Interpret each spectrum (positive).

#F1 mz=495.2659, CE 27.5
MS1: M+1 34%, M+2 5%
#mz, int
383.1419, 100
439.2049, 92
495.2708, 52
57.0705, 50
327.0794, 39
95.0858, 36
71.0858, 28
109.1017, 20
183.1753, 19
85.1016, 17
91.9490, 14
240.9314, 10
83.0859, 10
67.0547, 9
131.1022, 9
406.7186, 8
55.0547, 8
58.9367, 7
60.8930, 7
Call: Tentatively tris(4-tert-butylphenyl) phosphate, CC(C)(C)c1ccc(OP(=O)(Oc2ccc(C(C)(C)C)cc2)Oc2ccc(C(C)(C)C)cc2)cc1 or a related isomer (C30H39O4P, [M+H]+). (p = 0.50). Retention 606 s.
Chance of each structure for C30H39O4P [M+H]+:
  tris(4-tert-butylphenyl) phosphate, CC(C)(C)c1ccc(OP(=O)(Oc2ccc(C(C)(C)C)cc2)Oc2ccc(C(C)(C)C)cc2)cc1, p=0.42
  Tris(tert-butylphenyl) phosphate, CC(C)(C)c1ccccc1OP(=O)(Oc1ccccc1C(C)(C)C)Oc1ccccc1C(C)(C)C, p=0.10
  tris[4-(2-methylpropyl)phenyl] phosphate, CC(C)Cc1ccc(OP(=O)(Oc2ccc(CC(C)C)cc2)Oc2ccc(CC(C)C)cc2)cc1, p=0.03
  none of these, p=0.45
Peaks:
  m/z 495.2708 C30H40O4P+ (precursor)
  m/z 439.2049 C26H32O4P+ loss of C4H8
  m/z 383.1419 C22H24O4P+
  m/z 327.0794 C18H16O4P+
  m/z 183.1753 C12H23O+
  m/z 109.1017 C8H13+
  m/z 95.0858 C7H11+
  m/z 85.1016 C6H13+
  m/z 83.0859 C6H11+
  m/z 71.0858 C5H11+
  m/z 67.0547 C5H7+
  m/z 57.0705 C4H9+
  m/z 55.0547 C4H7+

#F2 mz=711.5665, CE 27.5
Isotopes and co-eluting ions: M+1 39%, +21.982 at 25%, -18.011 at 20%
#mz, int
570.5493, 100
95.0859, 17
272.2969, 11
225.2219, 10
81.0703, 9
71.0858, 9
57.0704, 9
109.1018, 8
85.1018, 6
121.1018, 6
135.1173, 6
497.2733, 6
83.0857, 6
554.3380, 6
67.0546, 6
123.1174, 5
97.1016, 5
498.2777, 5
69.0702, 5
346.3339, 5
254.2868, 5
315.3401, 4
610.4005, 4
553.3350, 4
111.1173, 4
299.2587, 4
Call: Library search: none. No confident formula. Precursor loses C2H8NO4P to 570.5493. By mass alone: 135.1173 C10H15+, 123.1174 C9H15+, 121.1018 C9H13+, 109.1018 C8H13+, 97.1016 C7H13+, 95.0859 C7H11+, 85.1018 C6H13+, 83.0857 C6H11+, 81.0703 C6H9+, 71.0858 C5H11+, 67.0546 C5H7+, 57.0704 C4H9+. Retention 606 s.

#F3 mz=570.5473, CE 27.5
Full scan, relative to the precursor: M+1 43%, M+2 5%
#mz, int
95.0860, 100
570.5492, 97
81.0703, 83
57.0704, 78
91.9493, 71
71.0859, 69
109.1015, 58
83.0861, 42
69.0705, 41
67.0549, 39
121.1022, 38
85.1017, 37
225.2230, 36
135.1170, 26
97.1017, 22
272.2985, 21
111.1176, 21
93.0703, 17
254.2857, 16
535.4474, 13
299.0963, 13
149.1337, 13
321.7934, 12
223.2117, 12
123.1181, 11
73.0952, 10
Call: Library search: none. Formula candidates: C35H72NO4+ (score 0.70, explains 87%). Assuming C35H72NO4+: assigned ions: 254.2857 C17H36N+, 225.2230 C15H29O+, 149.1337 C11H17+, 135.1170 C10H15+, 123.1181 C9H15+, 121.1022 C9H13+, 111.1176 C8H15+, 109.1015 C8H13+, 97.1017 C7H13+, 95.0860 C7H11+, 93.0703 C7H9+, 85.1017 C6H13+, 83.0861 C6H11+, 81.0703 C6H9+, 71.0859 C5H11+, 69.0705 C5H9+, 67.0549 C5H7+, 57.0704 C4H9+. Retention 608 s.

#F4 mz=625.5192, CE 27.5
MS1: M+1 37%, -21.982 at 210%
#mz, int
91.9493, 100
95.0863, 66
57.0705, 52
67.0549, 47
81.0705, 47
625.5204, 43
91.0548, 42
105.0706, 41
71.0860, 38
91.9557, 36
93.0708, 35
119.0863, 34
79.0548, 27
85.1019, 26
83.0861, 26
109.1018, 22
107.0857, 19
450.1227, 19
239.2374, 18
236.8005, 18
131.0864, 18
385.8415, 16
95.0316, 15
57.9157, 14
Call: Tentative composition C41H69O4+. (p = 0.59). Retention 608 s.
Peaks:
  m/z 625.5204 C41H69O4+ (precursor)
  m/z 239.2374 C16H31O+
  m/z 131.0864 C10H11+
  m/z 119.0863 C9H11+
  m/z 109.1018 C8H13+
  m/z 107.0857 C8H11+
  m/z 105.0706 C8H9+
  m/z 95.0863 C7H11+
  m/z 93.0708 C7H9+
  m/z 91.0548 C7H7+
  m/z 85.1019 C6H13+
  m/z 83.0861 C6H11+
  m/z 81.0705 C6H9+
  m/z 79.0548 C6H7+
  m/z 71.0860 C5H11+
  m/z 67.0549 C5H7+
  m/z 57.0705 C4H9+

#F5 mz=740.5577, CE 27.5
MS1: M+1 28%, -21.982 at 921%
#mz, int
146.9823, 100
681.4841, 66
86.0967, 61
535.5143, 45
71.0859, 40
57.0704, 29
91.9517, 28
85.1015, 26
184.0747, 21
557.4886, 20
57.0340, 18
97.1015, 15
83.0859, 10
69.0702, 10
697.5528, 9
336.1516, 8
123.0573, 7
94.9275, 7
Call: C40H80NNaO7P+; most likely C40H80NO7P as [M+Na]+. No structure assigned. (p = 0.90). Retention 609 s.
Peaks:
  m/z 697.5528 C39H79NaO6P+ loss of HNCO
  m/z 681.4841 C37H71NaO7P+ loss of C3H9N
  m/z 146.9823 C2H5NaO4P+
  m/z 97.1015 C7H13+
  m/z 86.0967 C5H12N+
  m/z 85.1015 C6H13+
  m/z 83.0859 C6H11+
  m/z 71.0859 C5H11+
  m/z 69.0702 C5H9+
  m/z 57.0704 C4H9+
  m/z 57.0340 C3H5O+

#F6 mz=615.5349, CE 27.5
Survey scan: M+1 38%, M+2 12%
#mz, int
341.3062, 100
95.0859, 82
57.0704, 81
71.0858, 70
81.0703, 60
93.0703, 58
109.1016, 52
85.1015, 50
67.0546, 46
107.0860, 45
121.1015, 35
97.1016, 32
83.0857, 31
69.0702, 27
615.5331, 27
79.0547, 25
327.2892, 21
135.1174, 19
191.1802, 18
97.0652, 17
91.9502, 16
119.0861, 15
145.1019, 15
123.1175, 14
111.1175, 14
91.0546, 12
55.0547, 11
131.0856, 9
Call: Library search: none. Formula candidates: C40H71O4+ (score 0.71, explains 97%). If right, neutral C40H70O4, [M+H]+. Assuming C40H71O4+: assigned ions: 341.3062 C21H41O3+, 327.2892 C20H39O3+, 191.1802 C14H23+, 145.1019 C11H13+, 135.1174 C10H15+, 131.0856 C10H11+, 123.1175 C9H15+, 121.1015 C9H13+, 119.0861 C9H11+, 111.1175 C8H15+, 109.1016 C8H13+, 107.0860 C8H11+, 97.1016 C7H13+, 97.0652 C6H9O+, 95.0859 C7H11+, 93.0703 C7H9+, 91.0546 C7H7+, 85.1015 C6H13+, 83.0857 C6H11+, 81.0703 C6H9+, 79.0547 C6H7+, 71.0858 C5H11+, 69.0702 C5H9+, 67.0546 C5H7+, 57.0704 C4H9+, 55.0547 C4H7+. Retention 609 s.

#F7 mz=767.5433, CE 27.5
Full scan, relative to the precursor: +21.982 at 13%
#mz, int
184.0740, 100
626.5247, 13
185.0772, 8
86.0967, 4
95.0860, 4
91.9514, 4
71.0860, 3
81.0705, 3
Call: Composition C43H77NO8P+; not identified further. The selected precursor is its M+1 isotope peak. (p = 0.96). Retention 609 s.

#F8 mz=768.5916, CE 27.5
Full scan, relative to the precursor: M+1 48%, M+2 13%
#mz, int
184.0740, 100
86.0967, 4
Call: C44H83NO7P+; most likely C44H82NO7P as [M+H]+. No structure assigned. Likely class: Glycerophospholipids. (p = 0.82). Retention 611 s.
Peaks:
  m/z 184.0740 C5H15NO4P+

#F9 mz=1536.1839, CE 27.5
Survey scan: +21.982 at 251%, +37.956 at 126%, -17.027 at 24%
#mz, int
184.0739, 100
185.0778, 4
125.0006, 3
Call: Probably PC O-36:4, C44H82NO7P, as [2M+H]+. Another ion of the same compound would help confirm this. (p = 0.73). Retention 612 s.
Peaks:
  m/z 184.0739 C5H15NO4P+

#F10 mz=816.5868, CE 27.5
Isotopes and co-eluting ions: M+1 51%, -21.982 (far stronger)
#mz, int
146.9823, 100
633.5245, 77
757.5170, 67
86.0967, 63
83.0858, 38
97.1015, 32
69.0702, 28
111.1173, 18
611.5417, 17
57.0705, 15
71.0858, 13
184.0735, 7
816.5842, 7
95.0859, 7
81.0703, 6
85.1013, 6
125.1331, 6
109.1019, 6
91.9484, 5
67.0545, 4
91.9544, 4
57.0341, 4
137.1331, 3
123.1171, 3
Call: Probably PC O-38:5, C46H84NO7P, as [M+Na]+. Another ion of the same compound would help confirm this. (p = 0.90). Retention 612 s.
Peaks:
  m/z 816.5842 C46H84NNaO7P+ (precursor)
  m/z 757.5170 C43H75NaO7P+ loss of C3H9N
  m/z 146.9823 C2H5NaO4P+
  m/z 125.1331 C9H17+
  m/z 111.1173 C8H15+
  m/z 109.1019 C8H13+
  m/z 97.1015 C7H13+
  m/z 95.0859 C7H11+
  m/z 86.0967 C5H12N+
  m/z 85.1013 C6H13+
  m/z 83.0858 C6H11+
  m/z 81.0703 C6H9+
  m/z 71.0858 C5H11+
  m/z 69.0702 C5H9+
  m/z 67.0545 C5H7+
  m/z 57.0705 C4H9+

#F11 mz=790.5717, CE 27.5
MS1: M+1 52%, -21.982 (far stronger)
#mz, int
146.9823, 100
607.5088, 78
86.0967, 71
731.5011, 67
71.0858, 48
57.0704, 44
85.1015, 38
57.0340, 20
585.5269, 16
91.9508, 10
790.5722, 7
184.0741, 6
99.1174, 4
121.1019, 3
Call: C44H82NNaO7P+; most likely C44H82NO7P as [M+Na]+. No structure assigned. Likely class: Glycerophospholipids. (p = 0.77). Retention 612 s.
Peaks:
  m/z 790.5722 C44H82NNaO7P+ (precursor)
  m/z 731.5011 C41H73NaO7P+ loss of C3H9N
  m/z 146.9823 C2H5NaO4P+
  m/z 99.1174 C7H15+
  m/z 86.0967 C5H12N+
  m/z 85.1015 C6H13+
  m/z 71.0858 C5H11+
  m/z 57.0704 C4H9+
  m/z 57.0340 C3H5O+

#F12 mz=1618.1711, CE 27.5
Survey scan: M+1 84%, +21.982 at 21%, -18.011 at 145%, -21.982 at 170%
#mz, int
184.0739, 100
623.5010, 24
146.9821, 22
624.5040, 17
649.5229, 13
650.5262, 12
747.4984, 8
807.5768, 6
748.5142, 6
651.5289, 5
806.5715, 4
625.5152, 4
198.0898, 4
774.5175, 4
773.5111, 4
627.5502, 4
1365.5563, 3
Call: Tentative composition C90H168N2NaO16P2+. Retention 612 s.
Peaks:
  m/z 146.9821 C2H5NaO4P+

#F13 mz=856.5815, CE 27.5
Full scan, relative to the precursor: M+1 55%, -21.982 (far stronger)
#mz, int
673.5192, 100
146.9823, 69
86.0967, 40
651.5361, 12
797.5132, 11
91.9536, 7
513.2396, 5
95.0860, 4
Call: C48H84NNaO8P+; most likely C48H84NO8P as [M+Na]+. No structure assigned. (p = 0.88). Retention 623 s.
Peaks:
  m/z 797.5132 C45H75NaO8P+ loss of C3H9N
  m/z 513.2396 C27H39NaO6P+
  m/z 146.9823 C2H5NaO4P+
  m/z 86.0967 C5H12N+

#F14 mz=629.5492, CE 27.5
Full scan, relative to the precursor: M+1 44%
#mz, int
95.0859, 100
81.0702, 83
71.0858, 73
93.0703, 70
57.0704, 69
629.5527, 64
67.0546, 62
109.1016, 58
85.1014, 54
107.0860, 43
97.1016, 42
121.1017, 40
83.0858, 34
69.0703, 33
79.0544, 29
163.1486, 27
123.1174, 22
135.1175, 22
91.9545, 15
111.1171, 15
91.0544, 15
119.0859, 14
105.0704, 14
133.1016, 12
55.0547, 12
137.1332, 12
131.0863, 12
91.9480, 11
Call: Tentative composition C41H73O4+. (p = 0.74). Retention 624 s.
Peaks:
  m/z 629.5527 C41H73O4+ (precursor)
  m/z 163.1486 C12H19+
  m/z 137.1332 C10H17+
  m/z 135.1175 C10H15+
  m/z 133.1016 C10H13+
  m/z 131.0863 C10H11+
  m/z 123.1174 C9H15+
  m/z 121.1017 C9H13+
  m/z 119.0859 C9H11+
  m/z 111.1171 C8H15+
  m/z 109.1016 C8H13+
  m/z 107.0860 C8H11+
  m/z 105.0704 C8H9+
  m/z 97.1016 C7H13+
  m/z 95.0859 C7H11+
  m/z 93.0703 C7H9+
  m/z 91.0544 C7H7+
  m/z 85.1014 C6H13+
  m/z 83.0858 C6H11+
  m/z 81.0702 C6H9+
  m/z 79.0544 C6H7+
  m/z 71.0858 C5H11+
  m/z 69.0703 C5H9+
  m/z 67.0546 C5H7+
  m/z 57.0704 C4H9+
  m/z 55.0547 C4H7+

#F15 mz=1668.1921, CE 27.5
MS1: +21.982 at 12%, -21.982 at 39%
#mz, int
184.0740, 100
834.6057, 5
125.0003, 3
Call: Lipid PC 40:6 (C48H84NO8P, [2M+H]+); chains and positions are not fixed. Another ion of the same compound would help confirm this. (p = 0.91). Retention 627 s.
Peaks:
  m/z 184.0740 C5H15NO4P+

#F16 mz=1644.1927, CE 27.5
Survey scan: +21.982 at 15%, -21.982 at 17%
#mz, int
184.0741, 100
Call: Tentative composition C94H169N2O16P2+. Retention 627 s.
Peaks:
  m/z 184.0741 C5H15NO4P+

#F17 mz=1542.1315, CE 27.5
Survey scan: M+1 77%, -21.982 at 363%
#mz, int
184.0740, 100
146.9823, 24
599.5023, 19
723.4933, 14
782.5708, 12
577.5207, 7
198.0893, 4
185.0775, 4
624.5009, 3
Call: Probably PC 34:1, C42H82NO8P, as [2M+Na]+. Another ion of the same compound would help confirm this. (p = 0.86). Retention 628 s.
Peaks:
  m/z 146.9823 C2H5NaO4P+

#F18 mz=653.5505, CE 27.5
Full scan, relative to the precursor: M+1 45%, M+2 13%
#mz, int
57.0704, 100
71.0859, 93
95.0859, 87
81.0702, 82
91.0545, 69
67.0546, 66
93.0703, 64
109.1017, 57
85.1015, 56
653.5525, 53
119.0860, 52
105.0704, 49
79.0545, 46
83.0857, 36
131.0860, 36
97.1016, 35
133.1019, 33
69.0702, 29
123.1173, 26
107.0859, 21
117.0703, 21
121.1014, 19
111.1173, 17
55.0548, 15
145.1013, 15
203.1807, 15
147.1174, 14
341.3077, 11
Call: C43H73O4+; most likely C43H74O5 as [M+H-H2O]+. No structure assigned. (p = 0.88). Retention 631 s.
Peaks:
  m/z 653.5525 C43H73O4+ (precursor)
  m/z 341.3077 C21H41O3+
  m/z 203.1807 C15H23+
  m/z 147.1174 C11H15+
  m/z 145.1013 C11H13+
  m/z 133.1019 C10H13+
  m/z 131.0860 C10H11+
  m/z 123.1173 C9H15+
  m/z 121.1014 C9H13+
  m/z 119.0860 C9H11+
  m/z 117.0703 C9H9+
  m/z 111.1173 C8H15+
  m/z 109.1017 C8H13+
  m/z 107.0859 C8H11+
  m/z 105.0704 C8H9+
  m/z 97.1016 C7H13+
  m/z 95.0859 C7H11+
  m/z 93.0703 C7H9+
  m/z 91.0545 C7H7+
  m/z 85.1015 C6H13+
  m/z 83.0857 C6H11+
  m/z 81.0702 C6H9+
  m/z 79.0545 C6H7+
  m/z 71.0859 C5H11+
  m/z 69.0702 C5H9+
  m/z 67.0546 C5H7+
  m/z 57.0704 C4H9+
  m/z 55.0548 C4H7+

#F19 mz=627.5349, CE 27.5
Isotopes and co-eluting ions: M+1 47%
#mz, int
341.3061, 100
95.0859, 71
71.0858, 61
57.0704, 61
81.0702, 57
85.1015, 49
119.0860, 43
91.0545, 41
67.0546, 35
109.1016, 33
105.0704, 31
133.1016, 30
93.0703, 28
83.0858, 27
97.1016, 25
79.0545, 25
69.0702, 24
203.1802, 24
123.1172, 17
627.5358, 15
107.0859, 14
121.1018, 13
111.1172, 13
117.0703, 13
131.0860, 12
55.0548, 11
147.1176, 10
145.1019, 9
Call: Tentative composition C41H71O4+. (p = 0.51). Retention 631 s.
Peaks:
  m/z 627.5358 C41H71O4+ (precursor)
  m/z 341.3061 C21H41O3+
  m/z 203.1802 C15H23+
  m/z 147.1176 C11H15+
  m/z 145.1019 C11H13+
  m/z 133.1016 C10H13+
  m/z 131.0860 C10H11+
  m/z 123.1172 C9H15+
  m/z 121.1018 C9H13+
  m/z 119.0860 C9H11+
  m/z 117.0703 C9H9+
  m/z 111.1172 C8H15+
  m/z 109.1016 C8H13+
  m/z 107.0859 C8H11+
  m/z 105.0704 C8H9+
  m/z 97.1016 C7H13+
  m/z 95.0859 C7H11+
  m/z 93.0703 C7H9+
  m/z 91.0545 C7H7+
  m/z 85.1015 C6H13+
  m/z 83.0858 C6H11+
  m/z 81.0702 C6H9+
  m/z 79.0545 C6H7+
  m/z 71.0858 C5H11+
  m/z 69.0702 C5H9+
  m/z 67.0546 C5H7+
  m/z 57.0704 C4H9+
  m/z 55.0548 C4H7+

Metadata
Species: Mus musculus
Instrument: Thermo Q Exactive Orbitrap
This injection: medium: linoleic acid-enriched diet; treatment: dimethyl fumarate; material: blood plasma; diet: LA; chromatography: Reversed phase; Thermo Acclaim C30 (150 x 2.1mm,3um); sample source: Plasma
Project: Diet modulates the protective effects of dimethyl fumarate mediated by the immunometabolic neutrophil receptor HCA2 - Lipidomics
